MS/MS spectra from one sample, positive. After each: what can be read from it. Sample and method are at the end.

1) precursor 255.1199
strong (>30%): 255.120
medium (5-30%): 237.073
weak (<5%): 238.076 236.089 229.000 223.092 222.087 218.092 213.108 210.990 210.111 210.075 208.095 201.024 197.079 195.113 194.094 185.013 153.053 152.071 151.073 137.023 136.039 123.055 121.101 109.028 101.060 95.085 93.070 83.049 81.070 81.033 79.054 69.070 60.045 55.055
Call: Ion formula C11H20NaO5+; adduct and structure open. Another ion of the same compound would help confirm this. Observed at 0.6 min.

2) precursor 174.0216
strong (>30%): 174.022 [precursor] 156.011 [C6H6NO2S+]
medium (5-30%): 109.028 [C6H5O2+] 81.033 [C5H5O+]
weak (<5%): 160.051 157.015 155.034 147.080 129.996 109.101 95.085 93.070 67.054
Call: Best ion formula, uncertain: C6H8NO3S+. Observed at 0.6 min.
Possible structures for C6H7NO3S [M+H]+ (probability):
  0.13 2-(1-hydroxyethyl)-1,3-thiazole-4-carboxylic acid, CC(O)c1nc(C(=O)O)cs1
  0.87 something else

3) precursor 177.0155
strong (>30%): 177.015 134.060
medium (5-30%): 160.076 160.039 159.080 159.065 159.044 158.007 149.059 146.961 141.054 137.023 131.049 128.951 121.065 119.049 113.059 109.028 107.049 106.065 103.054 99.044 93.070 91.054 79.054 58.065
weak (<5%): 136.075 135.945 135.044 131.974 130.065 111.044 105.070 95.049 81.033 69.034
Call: Best ion formula, uncertain: C7H6NaO4+. Some main peaks are unassigned, so the spectrum may be mixed. Observed at 0.6 min.

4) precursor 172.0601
strong (>30%): 155.034 [C7H7O4+] 154.122 148.977 109.028 [C6H5O2+] 95.049 [C6H7O+] 93.070 81.033 [C5H5O+]
medium (5-30%): 155.106 153.091 139.039 137.096 137.023 [C7H5O3+] 135.080 130.966 127.075 127.039 [C6H7O3+] 125.096 125.060 121.028 113.059 [C6H9O2+] 111.080 111.044 [C6H7O2+] 109.101 109.065 107.085 97.065 [C6H9O+] 95.085 89.071 85.028 [C4H5O2+] 83.049 [C5H7O+] 81.070 [C6H9+] 79.054 [C6H7+] 72.044 71.013 [C3H3O2+] 69.070 [C5H9+] 67.054 [C5H7+]
Call: Likely formula C7H6O4 ([M+NH4]+, ion C7H10NO4+). Observed at 0.6 min.

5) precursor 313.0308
strong (>30%): 313.031 [precursor] 109.028 [C6H5O2+]
medium (5-30%): 283.206 271.078 253.067 227.142 206.077 177.015 [C7H6NaO4+] 175.112 160.013 [C7H5NaO3+•] 155.033 [C7H7O4+] 141.054 137.023 [C7H5O3+] 121.101 81.033 [C5H5O+]
weak (<5%): 295.203 273.041 272.082 271.114 271.027 269.041 [C13H10NaO5+] 229.000 223.148 210.990 185.012 180.088 148.061 139.039 [C7H7O3+] 136.062 127.039 [C6H7O3+] 113.059 111.044 [C6H7O2+] 110.032 95.085 93.070 79.054 [C6H7+]
Call: Best ion formula, uncertain: C14H10NaO7+. This scan alone may not settle the call. Observed at 0.6 min.

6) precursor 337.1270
strong (>30%): 183.101 [C10H15O3+] 137.023 [C7H5O3+] 109.028 [C6H5O2+] 79.054 [C6H7+]
medium (5-30%): 238.108 201.112 [C10H17O4+] 184.169 183.040 181.086 [C10H13O3+] 165.091 [C10H13O2+] 155.034 [C7H7O4+] 147.080 [C10H11O+] 139.039 [C7H7O3+] 137.096 [C9H13O+] 123.044 [C7H7O2+] 121.101 119.085 [C9H11+] 95.085 [C7H11+] 93.070 [C7H9+] 81.033 [C5H5O+]
weak (<5%): 257.069 237.088 228.083 220.085 219.077 184.105 180.065 136.062 127.039 [C6H7O3+] 121.065 [C8H9O+] 113.034 110.032 95.049 91.054 69.070 59.049
Call: Best ion formula, uncertain: C17H21O7+. Observed at 0.7 min.

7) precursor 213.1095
strong (>30%): 213.108 [precursor] 172.096 151.072 [C7H12NaO2+]
medium (5-30%): 195.113 195.099 [C9H16NaO3+] 195.064 177.102 163.072 155.068 [C6H12NaO3+] 135.091 83.013 [C4H3O2+] 60.045 57.070 [C4H9+]
weak (<5%): 194.079 181.084 [C8H14NaO3+] 177.054 170.081 168.065 167.070 165.066 153.089 [C7H14NaO2+] 153.054 149.107 149.060 125.060 [C7H9O2+] 121.065 [C8H9O+] 111.044 109.028 97.065 [C6H9O+] 95.049 [C6H7O+] 93.070 [C7H9+] 85.065 [C5H9O+] 83.049 [C5H7O+] 81.070 [C6H9+] 72.081 70.065
Call: Best ion formula, uncertain: C9H18NaO4+. Another ion of the same compound would help confirm this. Observed at 0.7 min.

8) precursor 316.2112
strong (>30%): 316.211 [precursor] 216.123 [C10H18NO4+]
medium (5-30%): 176.091 [C7H14NO4+] 159.065 [C7H11O4+] 102.091 [C5H12NO+]
weak (<5%): 260.149 217.126 144.065 123.117 [C9H15+] 115.039 [C5H7O3+] 109.028 99.044 85.065 [C5H9O+] 84.081 83.085 81.070 57.070
Call: [M+H]+ of C16H29NO5; best candidate, uncertain: COC(=O)CCC(=O)OCCN1C(C)(C)CC(O)CC1(C)C. Observed at 0.7 min.
Possible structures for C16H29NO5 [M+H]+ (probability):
  0.65 COC(=O)CCC(=O)OCCN1C(C)(C)CC(O)CC1(C)C
  0.06 C=C(CC(=O)OC)OOCCN1C(C)(C)CC(O)CC1(C)C
  0.03 COC(=O)CCC(=O)OCCN1C(C)(C)CCC(O)C1(C)C
  0.26 something else

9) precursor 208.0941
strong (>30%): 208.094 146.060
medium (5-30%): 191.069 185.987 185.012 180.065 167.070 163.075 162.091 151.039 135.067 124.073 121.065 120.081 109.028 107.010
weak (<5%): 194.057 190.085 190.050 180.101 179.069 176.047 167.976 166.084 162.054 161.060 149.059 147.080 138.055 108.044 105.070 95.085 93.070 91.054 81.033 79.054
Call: Ion formula C9H15NNaO3+; adduct and structure open. Another ion of the same compound would help confirm this. Observed at 0.7 min.

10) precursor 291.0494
strong (>30%): 109.028 [C6H5O2+]
medium (5-30%): 137.023 [C7H5O3+] 136.062 81.033 [C5H5O+]
weak (<5%): 291.051 [precursor] 258.170 155.034 [C7H7O4+] 139.039 111.044 110.031 95.085 53.039 [C4H5+]
Call: Likely formula C14H10O7 ([M+H]+, ion C14H11O7+). Observed at 0.7 min.

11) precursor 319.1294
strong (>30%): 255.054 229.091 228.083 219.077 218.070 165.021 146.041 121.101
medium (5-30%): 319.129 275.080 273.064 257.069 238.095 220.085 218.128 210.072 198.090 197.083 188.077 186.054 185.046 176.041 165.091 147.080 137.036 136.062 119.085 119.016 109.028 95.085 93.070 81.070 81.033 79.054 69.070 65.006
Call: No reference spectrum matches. No confident formula. Low-mass fragments fit 136.062 C5H6N5+, 119.085 C9H11+, 109.028 C6H5O2+, 95.085 C7H11+, 93.070 C7H9+, 81.070 C6H9+, 81.033 C5H5O+, 79.054 C6H7+, 69.070 C5H9+. Observed at 0.7 min.

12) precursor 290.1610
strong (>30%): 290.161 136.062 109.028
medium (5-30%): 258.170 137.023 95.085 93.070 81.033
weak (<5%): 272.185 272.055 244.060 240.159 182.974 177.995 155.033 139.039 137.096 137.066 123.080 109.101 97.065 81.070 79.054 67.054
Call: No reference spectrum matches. No confident formula. Low-mass fragments fit 136.062 C5H6N5+, 95.085 C7H11+, 93.070 C7H9+, 81.033 C5H5O+. Observed at 0.7 min.

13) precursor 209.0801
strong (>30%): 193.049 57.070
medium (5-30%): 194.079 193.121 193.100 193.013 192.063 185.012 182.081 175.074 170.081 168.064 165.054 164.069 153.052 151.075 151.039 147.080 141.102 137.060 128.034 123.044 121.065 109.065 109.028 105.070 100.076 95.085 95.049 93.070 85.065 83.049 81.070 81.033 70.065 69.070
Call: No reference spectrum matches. No confident formula. Low-mass fragments fit 137.060 C8H9O2+, 123.044 C7H7O2+, 121.065 C8H9O+, 109.065 C7H9O+, 109.028 C6H5O2+, 105.070 C8H9+, 100.076 C5H10NO+, 95.085 C7H11+, 95.049 C6H7O+, 93.070 C7H9+, 85.065 C5H9O+, 83.049 C5H7O+, 81.070 C6H9+, 81.033 C5H5O+, 70.065 C4H8N+, 69.070 C5H9+, 57.070 C4H9+. Observed at 0.8 min.

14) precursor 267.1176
strong (>30%): 205.081 [C6H10N6NaO+]
medium (5-30%): 267.120 [precursor] 237.107 [C7H14N6NaO2+] 225.099 222.112 208.097 179.070 175.070 162.091 137.060 136.062 [C5H6N5+]
weak (<5%): 249.112 227.077 226.069 225.074 217.062 206.083 187.059 173.054 135.068 127.039 109.028 95.085
Call: Likely formula C8H16N6O3 ([M+Na]+, ion C8H16N6NaO3+). This scan alone may not settle the call. Observed at 0.8 min.
Possible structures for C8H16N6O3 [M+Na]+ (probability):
  0.34 COCN(COC)c1nc(N)nc(NCO)n1
  0.07 COCNc1nc(NCO)nc(NCOC)n1
  0.04 COCNc1nc(N)nc(N(CO)COC)n1
  0.55 something else

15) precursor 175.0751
strong (>30%): 175.075 [precursor] 160.052 [C10H8O2+•]
medium (5-30%): 156.048 147.080 [C10H11O+] 95.085
weak (<5%): 161.055 157.050 148.084 147.044 144.057 139.112 139.040 138.037 121.101 119.085 114.037 113.060 111.081 97.065 93.070 [C7H9+] 91.054 [C7H7+] 87.044 81.070 79.054 [C6H7+] 69.070 67.054
Call: Likely formula C11H10O2 ([M+H]+, ion C11H11O2+). Observed at 0.8 min.
Possible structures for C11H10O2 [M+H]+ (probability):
  0.27 4-Methoxy-1-naphthol, COc1ccc(O)c2ccccc12
  0.73 something else

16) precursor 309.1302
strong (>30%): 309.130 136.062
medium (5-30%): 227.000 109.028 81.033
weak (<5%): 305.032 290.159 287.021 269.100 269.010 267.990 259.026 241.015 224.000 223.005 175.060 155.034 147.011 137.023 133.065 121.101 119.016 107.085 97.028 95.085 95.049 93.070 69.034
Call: Ion formula C14H22NaO6+; adduct and structure open. Another ion of the same compound would help confirm this. Observed at 0.8 min.

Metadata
Organism: Alternaria
Acquired on: Q Exactive
Sample: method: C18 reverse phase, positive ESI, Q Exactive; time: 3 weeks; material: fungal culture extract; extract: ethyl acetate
Data set: Chemical and Genetic Fungal Diversity
Repository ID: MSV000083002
